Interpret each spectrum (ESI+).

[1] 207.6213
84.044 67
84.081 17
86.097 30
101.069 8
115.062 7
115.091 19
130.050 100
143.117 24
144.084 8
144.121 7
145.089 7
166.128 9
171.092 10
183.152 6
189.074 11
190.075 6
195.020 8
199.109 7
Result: Unassigned. It comes off at 1.2 min.

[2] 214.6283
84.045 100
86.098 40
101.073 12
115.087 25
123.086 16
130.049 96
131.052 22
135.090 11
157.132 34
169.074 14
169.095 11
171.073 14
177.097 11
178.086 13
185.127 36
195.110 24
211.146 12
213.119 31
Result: No confident match or formula. It comes off at 1.0 min.

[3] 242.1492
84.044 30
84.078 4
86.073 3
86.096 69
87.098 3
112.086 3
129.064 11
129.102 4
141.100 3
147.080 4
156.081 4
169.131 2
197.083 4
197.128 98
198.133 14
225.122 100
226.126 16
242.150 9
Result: Tentatively CC(C)CC1NC(=O)C(CCC(N)=O)NC1=O or a related isomer (C11H19N3O3, [M+H]+). Likely class: Carboxylic acids and derivatives. (p = 0.62). It comes off at 1.1 min.
Assigned peaks: 242.150 = precursor; 225.122 = C11H17N2O3+; 197.128 = C10H17N2O2+; 147.080 = C10H11O+; 129.102 = C6H13N2O+; 129.064 = C5H9N2O2+; 86.096 = C5H12N+; 84.044 = C4H6NO+
Chance of each structure for C11H19N3O3 [M+H]+: CC(C)CC1NC(=O)C(CCC(N)=O)NC1=O (62%); 3-(5-butan-2-yl-3,6-dioxopiperazin-2-yl)propanamide, CCC(C)C1NC(=O)C(CCC(N)=O)NC1=O (in silico) (3%); none of these (35%)

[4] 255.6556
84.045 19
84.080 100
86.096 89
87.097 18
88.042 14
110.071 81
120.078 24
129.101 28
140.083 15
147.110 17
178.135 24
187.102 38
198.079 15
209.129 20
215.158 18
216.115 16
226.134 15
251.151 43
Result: Unassigned. It comes off at 1.3 min.

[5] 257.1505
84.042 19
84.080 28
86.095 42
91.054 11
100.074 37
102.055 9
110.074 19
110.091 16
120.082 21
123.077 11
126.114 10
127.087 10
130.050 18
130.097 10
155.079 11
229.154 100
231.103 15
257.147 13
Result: Ion C12H21N2O4+, likely [M+H]+ of C12H20N2O4; structure open. A better scan would help confirm this. (p = 0.75). It comes off at 1.2 min.
Assigned peaks: 257.147 = precursor; 229.154 = C11H21N2O3+; 155.079 = C7H11N2O2+; 130.050 = C5H8NO3+; 127.087 = C6H11N2O+; 123.077 = C3H11N2O3+; 102.055 = C4H8NO2+; 100.074 = C5H10NO+; 91.054 = C7H7+; 86.095 = C5H12N+; 84.080 = C5H10N+

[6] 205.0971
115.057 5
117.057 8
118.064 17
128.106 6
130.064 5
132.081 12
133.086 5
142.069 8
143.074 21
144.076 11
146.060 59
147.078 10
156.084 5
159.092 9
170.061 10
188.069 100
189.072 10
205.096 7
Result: [M+H]+ of C11H12N2O2, probably Tryptophan, NC(Cc1c[nH]c2ccccc12)C(=O)O. Likely class: Indoles and derivatives. (p = 0.80). It comes off at 1.1 min.
Assigned peaks: 205.096 = precursor; 188.069 = C11H10NO2+; 170.061 = C11H8NO+; 159.092 = C10H11N2+ tryptophan immonium; 146.060 = C9H8NO+; 132.081 = C9H10N+; 130.064 = C9H8N+ indolylmethyl (quinolinium); 118.064 = C8H8N+
Chance of each structure for C11H12N2O2 [M+H]+: Tryptophan, NC(Cc1c[nH]c2ccccc12)C(=O)O (80%); none of these (20%)

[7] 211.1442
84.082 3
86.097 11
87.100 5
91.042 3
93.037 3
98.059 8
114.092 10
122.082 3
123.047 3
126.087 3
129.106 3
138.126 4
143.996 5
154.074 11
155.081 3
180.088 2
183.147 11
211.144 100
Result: Best ion formula, uncertain: C11H19N2O2+. May be an in-source fragment. It comes off at 1.2 min.

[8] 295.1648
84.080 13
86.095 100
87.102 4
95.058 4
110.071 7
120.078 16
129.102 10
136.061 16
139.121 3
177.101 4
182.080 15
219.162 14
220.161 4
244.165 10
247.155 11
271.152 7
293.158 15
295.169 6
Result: [M+H]+ of C15H22N2O4; probably H-Leu-Tyr-OH, CC(C)CC(N)C(=O)NC(Cc1ccc(O)cc1)C(=O)O or a near isomer. Likely class: Carboxylic acids and derivatives. (p = 0.73). It comes off at 1.0 min.
Assigned peaks: 182.080 = C9H12NO3+; 136.061 = C4H10NO4+; 129.102 = C6H13N2O+; 86.095 = C5H12N+; 84.080 = C5H10N+
Chance of each structure for C15H22N2O4 [M+H]+: H-Leu-Tyr-OH, CC(C)CC(N)C(=O)NC(Cc1ccc(O)cc1)C(=O)O (23%); Ile-Tyr, CCC(C)C(N)C(=O)NC(Cc1ccc(O)cc1)C(=O)O (13%); none of these (64%)

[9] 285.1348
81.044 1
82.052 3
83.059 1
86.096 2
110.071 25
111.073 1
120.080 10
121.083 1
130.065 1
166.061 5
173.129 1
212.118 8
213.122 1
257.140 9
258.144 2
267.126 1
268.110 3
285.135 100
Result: [M+H]+ of C15H16N4O2; probably CYCLO(-HIS-PHE), O=C1NC(Cc2cnc[nH]2)C(=O)NC1Cc1ccccc1 or a near isomer. Likely class: Carboxylic acids and derivatives. (p = 0.70). It comes off at 0.8 min.
Assigned peaks: 285.135 = precursor; 257.140 = C14H17N4O+; 212.118 = C13H14N3+; 166.061 = C7H8N3O2+; 130.065 = C9H8N+; 120.080 = C8H10N+; 110.071 = C5H8N3+; 86.096 = C5H12N+; 83.059 = C4H7N2+; 81.044 = C4H5N2+
Chance of each structure: CYCLO(-HIS-PHE), O=C1NC(Cc2cnc[nH]2)C(=O)NC1Cc1ccccc1 as [M+H]+ (70%); Phe-his, NC(Cc1ccccc1)C(=O)NC(Cc1cnc[nH]1)C(=O)O as [M+H-H2O]+ (9%); none of these (21%)

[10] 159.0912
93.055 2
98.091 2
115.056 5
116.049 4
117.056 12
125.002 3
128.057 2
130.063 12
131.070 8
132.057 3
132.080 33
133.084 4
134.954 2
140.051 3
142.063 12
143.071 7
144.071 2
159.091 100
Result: Ion formula C10H11N2+; adduct and structure open. A better scan would help confirm this. (p = 0.98). It comes off at 0.9 min.
Assigned peaks: 159.091 = precursor; 132.080 = C9H10N+; 130.063 = C9H8N+; 116.049 = C8H6N+
Chance of each structure: 1,2,3,4-tetrahydropyrrolo[2,3-b]indole, c1ccc2c3c([nH]c2c1)NCC3 as [M+H]+ (17%); 2-amino-1-(1H-indol-3-yl)ethanol, NCC(O)c1c[nH]c2ccccc12 as [M+H-H2O]+ (3%); none of these (80%)

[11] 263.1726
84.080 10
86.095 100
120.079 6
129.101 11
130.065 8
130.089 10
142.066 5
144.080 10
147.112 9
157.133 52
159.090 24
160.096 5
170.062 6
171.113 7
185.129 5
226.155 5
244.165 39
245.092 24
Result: Best ion formula, uncertain: C15H23N2O2+. A better scan would help confirm this. (p = 0.67). It comes off at 1.0 min.
Assigned peaks: 185.129 = C9H17N2O2+; 171.113 = C8H15N2O2+; 159.090 = C10H11N2+; 157.133 = C8H17N2O+; 147.112 = C6H15N2O2+; 144.080 = C10H10N+; 142.066 = C10H8N+; 130.065 = C9H8N+; 129.101 = C6H13N2O+; 120.079 = C8H10N+; 86.095 = C5H12N+; 84.080 = C5H10N+

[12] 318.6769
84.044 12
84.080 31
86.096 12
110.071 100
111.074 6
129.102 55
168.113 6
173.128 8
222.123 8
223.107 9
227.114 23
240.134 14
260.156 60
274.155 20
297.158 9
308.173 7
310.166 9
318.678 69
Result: By mass alone: 86.096 C5H12N+, 84.080 C5H10N+. It comes off at 0.8 min.

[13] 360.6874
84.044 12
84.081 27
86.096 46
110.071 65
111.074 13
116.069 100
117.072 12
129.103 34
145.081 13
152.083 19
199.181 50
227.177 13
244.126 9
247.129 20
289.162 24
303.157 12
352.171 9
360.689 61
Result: By mass alone: 116.069 C5H10NO2+, 86.096 C5H12N+, 84.081 C5H10N+. It comes off at 1.3 min.

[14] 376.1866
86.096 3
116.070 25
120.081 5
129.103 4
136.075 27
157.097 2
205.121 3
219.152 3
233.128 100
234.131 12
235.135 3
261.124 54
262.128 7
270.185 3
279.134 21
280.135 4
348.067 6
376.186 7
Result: [M+H]+ of C19H25N3O5; probably Pro-Tyr-Pro, O=C(NC(Cc1ccc(O)cc1)C(=O)N1CCCC1C(=O)O)C1CCCN1 or a near isomer. (p = 0.73). It comes off at 1.2 min.
Assigned peaks: 376.186 = precursor; 279.134 = C14H19N2O4+; 261.124 = C14H17N2O3+; 233.128 = C13H17N2O2+; 136.075 = C8H10NO+; 120.081 = C8H10N+; 116.070 = C5H10NO2+
Chance of each structure for C19H25N3O5 [M+H]+: Pro-Tyr-Pro, O=C(NC(Cc1ccc(O)cc1)C(=O)N1CCCC1C(=O)O)C1CCCN1 (73%); none of these (27%)

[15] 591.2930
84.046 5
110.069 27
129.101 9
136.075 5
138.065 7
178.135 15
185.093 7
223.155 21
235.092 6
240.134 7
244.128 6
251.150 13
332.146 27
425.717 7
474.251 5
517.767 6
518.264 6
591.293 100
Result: Best ion formula, uncertain: C26H44KN6O7+. Another ion of the same compound would help confirm this. (p = 0.58). It comes off at 1.3 min.
Assigned peaks: 591.293 = precursor; 518.264 = C25H41KN3O6+; 244.128 = C10H18N3O4+; 178.135 = C10H16N3+; 136.075 = C8H10NO+; 129.101 = C6H13N2O+; 110.069 = C5H8N3+; 84.046 = C4H6NO+

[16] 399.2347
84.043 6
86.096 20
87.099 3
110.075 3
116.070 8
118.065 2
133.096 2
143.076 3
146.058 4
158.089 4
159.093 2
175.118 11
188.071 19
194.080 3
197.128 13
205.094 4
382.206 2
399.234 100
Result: Tentatively Pyroglutamylisoleucylarginine, CCC(C)C(NC(=O)C1CCC(=O)N1)C(=O)NC(CCCN=C(N)N)C(=O)O or a related isomer (C17H30N6O5, [M+H]+). A better scan would help confirm this. (p = 0.69). It comes off at 0.9 min.
Assigned peaks: 399.234 = precursor; 382.206 = C17H28N5O5+; 197.128 = C10H17N2O2+; 194.080 = C10H12NO3+; 188.071 = C11H10NO2+; 175.118 = C6H15N4O2+; 159.093 = C10H11N2+; 118.065 = C8H8N+; 116.070 = C5H10NO2+; 86.096 = C5H12N+
Chance of each structure for C17H30N6O5 [M+H]+: Pyroglutamylisoleucylarginine, CCC(C)C(NC(=O)C1CCC(=O)N1)C(=O)NC(CCCN=C(N)N)C(=O)O (12%); CC(C)CC(NC(=O)C1CCC(=O)N1)C(=O)NC(CCCN=C(N)N)C(=O)O (7%); none of these (81%)

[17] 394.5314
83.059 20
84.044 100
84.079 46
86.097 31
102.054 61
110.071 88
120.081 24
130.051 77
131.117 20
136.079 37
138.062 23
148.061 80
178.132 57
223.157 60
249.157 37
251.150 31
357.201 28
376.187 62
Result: By mass alone: 120.081 C8H10N+, 102.054 C4H8NO2+, 86.097 C5H12N+, 84.079 C5H10N+. It comes off at 1.3 min.

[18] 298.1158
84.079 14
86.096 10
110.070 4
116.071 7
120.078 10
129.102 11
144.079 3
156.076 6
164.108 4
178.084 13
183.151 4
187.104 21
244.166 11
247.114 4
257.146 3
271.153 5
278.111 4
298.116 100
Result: Ion formula C14H17N3NaO3+; adduct and structure open. Likely class: Carboxylic acids and derivatives. Another ion of the same compound would help confirm this. (p = 0.97). It comes off at 1.3 min.
Assigned peaks: 298.116 = precursor; 164.108 = C10H14NO+; 156.076 = C6H10N3O2+; 129.102 = C6H13N2O+; 116.071 = C5H10NO2+; 86.096 = C5H12N+; 84.079 = C5H10N+

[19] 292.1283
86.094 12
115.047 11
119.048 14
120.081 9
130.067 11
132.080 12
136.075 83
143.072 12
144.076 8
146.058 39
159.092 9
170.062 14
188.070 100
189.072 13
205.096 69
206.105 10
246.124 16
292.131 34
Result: [M+H]+ of C14H17N3O4; probably NC(CO)C(=O)NC(Cc1c[nH]c2ccccc12)C(=O)O or a near isomer. Likely class: Carboxylic acids and derivatives. (p = 0.73). It comes off at 1.3 min.
Assigned peaks: 292.131 = precursor; 246.124 = C13H16N3O2+; 205.096 = C11H13N2O2+; 188.070 = C11H10NO2+; 159.092 = C10H11N2+; 144.076 = C5H10N3O2+; 136.075 = C8H10NO+; 132.080 = C9H10N+; 120.081 = C8H10N+; 119.048 = C8H7O+
Chance of each structure for C14H17N3O4 [M+H]+: NC(CO)C(=O)NC(Cc1c[nH]c2ccccc12)C(=O)O (73%); NC(COC(=O)C(N)Cc1c[nH]c2ccccc12)C(=O)O (4%); none of these (23%)

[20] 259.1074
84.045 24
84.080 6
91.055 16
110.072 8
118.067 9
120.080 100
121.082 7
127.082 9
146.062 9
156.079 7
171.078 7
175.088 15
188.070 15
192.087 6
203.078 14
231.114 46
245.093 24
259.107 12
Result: Best ion formula, uncertain: C14H15N2O3+. (p = 0.64). It comes off at 1.2 min.
Assigned peaks: 259.107 = precursor; 245.093 = C13H13N2O3+; 231.114 = C13H15N2O2+; 188.070 = C11H10NO2+; 156.079 = C11H10N+; 120.080 = C8H10N+; 91.055 = C7H7+; 84.080 = C5H10N+; 84.045 = C4H6NO+

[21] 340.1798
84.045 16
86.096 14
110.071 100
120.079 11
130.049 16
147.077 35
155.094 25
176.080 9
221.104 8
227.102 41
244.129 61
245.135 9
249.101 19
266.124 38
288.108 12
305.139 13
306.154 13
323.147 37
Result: By mass alone: 86.096 C5H12N+, 84.045 C4H6NO+. It comes off at 0.8 min.

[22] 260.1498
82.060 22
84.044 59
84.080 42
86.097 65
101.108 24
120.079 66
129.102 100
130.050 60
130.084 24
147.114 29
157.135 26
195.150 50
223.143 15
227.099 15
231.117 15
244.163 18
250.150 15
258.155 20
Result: Tentatively 1,N6-Hydroxy-epoxyoctenal-adenine, CCCCCC(O)c1cnc2c3[nH]cnc3ncn12 or a related isomer (C13H17N5O, [M+H]+). The call may need more than this one scan. (p = 0.57). It comes off at 0.9 min.
Assigned peaks: 129.102 = C6H13N2O+; 120.079 = C8H10N+; 101.108 = C5H13N2+; 86.097 = C5H12N+; 84.080 = C5H10N+; 84.044 = C4H6NO+
Chance of each structure for C13H17N5O [M+H]+: 1,N6-Hydroxy-epoxyoctenal-adenine, CCCCCC(O)c1cnc2c3[nH]cnc3ncn12 (44%); none of these (56%)

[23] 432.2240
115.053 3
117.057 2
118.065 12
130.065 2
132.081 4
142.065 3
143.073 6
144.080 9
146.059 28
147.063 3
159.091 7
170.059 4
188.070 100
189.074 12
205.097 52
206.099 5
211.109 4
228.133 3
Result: Tentatively CC(C)CC(NC(=O)C(N)CC(N)=O)C(=O)NC(Cc1c[nH]c2ccccc12)C(=O)O or a related isomer (C21H29N5O5, [M+H]+). Likely class: Polypeptides. (p = 0.52). It comes off at 0.9 min.
Assigned peaks: 211.109 = C10H15N2O3+; 205.097 = C11H13N2O2+; 188.070 = C11H10NO2+; 170.059 = C11H8NO+; 159.091 = C10H11N2+; 146.059 = C9H8NO+; 144.080 = C10H10N+; 118.065 = C8H8N+
Chance of each structure for C21H29N5O5 [M+H]+: CC(C)CC(NC(=O)C(N)CC(N)=O)C(=O)NC(Cc1c[nH]c2ccccc12)C(=O)O (23%); CCC(C)C(NC(=O)C(N)CC(N)=O)C(=O)NC(Cc1c[nH]c2ccccc12)C(=O)O (7%); none of these (70%)

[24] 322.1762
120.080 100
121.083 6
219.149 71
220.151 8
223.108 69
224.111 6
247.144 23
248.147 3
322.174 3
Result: [M+H]+ of C16H23N3O4; probably Val-Phe-Gly, CC(C)C(N)C(=O)NC(Cc1ccccc1)C(=O)NCC(=O)O or a near isomer. Likely class: Polypeptides. (p = 0.79). It comes off at 1.3 min.
Assigned peaks: 322.174 = precursor; 247.144 = C14H19N2O2+; 223.108 = C11H15N2O3+; 219.149 = C13H19N2O+; 120.080 = C8H10N+
Chance of each structure for C16H23N3O4 [M+H]+: Val-Phe-Gly, CC(C)C(N)C(=O)NC(Cc1ccccc1)C(=O)NCC(=O)O (79%); none of these (21%)

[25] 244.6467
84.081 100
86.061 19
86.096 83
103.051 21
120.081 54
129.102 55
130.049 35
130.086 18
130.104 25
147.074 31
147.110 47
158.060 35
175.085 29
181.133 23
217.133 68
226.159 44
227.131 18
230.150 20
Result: No annotation. It comes off at 1.0 min.

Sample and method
Organism listed for the study: Escherichia coli
MS platform: maXis 4G
Sample: extract: solid-phase extraction, methanol eluate; medium: tryptic soy broth; material: culture supernatant
Dataset: AMG Bloom Attack
